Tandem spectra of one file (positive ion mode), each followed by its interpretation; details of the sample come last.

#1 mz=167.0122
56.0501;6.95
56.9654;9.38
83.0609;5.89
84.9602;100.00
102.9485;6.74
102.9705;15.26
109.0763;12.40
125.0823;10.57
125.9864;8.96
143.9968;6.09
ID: Reads as inorganic or metal-containing ion. This scan alone may not settle the call. Eluted at 893 s.

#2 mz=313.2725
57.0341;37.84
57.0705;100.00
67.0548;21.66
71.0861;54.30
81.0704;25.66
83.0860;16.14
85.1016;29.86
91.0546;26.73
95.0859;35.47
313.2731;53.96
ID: A weak lead: MG 16:0, C19H38O4, [M+H-H2O]+. Eluted at 894 s.
Assigned peaks: 57.0341 C3H5O+; 57.0705 C4H9+; 67.0548 C5H7+; 71.0861 C5H11+; 81.0704 C6H9+; 83.0860 C6H11+; 85.1016 C6H13+; 91.0546 C7H7+; 95.0859 C7H11+; 313.2731 precursor

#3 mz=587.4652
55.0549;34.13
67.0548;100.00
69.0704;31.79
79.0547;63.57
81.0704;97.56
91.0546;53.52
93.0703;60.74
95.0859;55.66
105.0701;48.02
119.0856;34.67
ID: Ion formula probably C37H63O5+. Eluted at 893 s.
Assigned peaks: 55.0549 C4H7+; 67.0548 C5H7+; 69.0704 C5H9+; 79.0547 C6H7+; 81.0704 C6H9+; 91.0546 C7H7+; 93.0703 C7H9+; 95.0859 C7H11+; 105.0701 C8H9+; 119.0856 C9H11+

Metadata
Species: Arabidopsis thaliana
Instrument: Q Exactive
This injection: treatment: wounding; genotype: sulfotransferase 2a mutant; material: leaves; time: 0 h after wounding; setting: far-red enriched light; method: C18 reverse phase, positive ESI, Q Exactive; extract: methanol-water (1:1)
Dataset: Athaliana WT mutant 0-6h positive mode
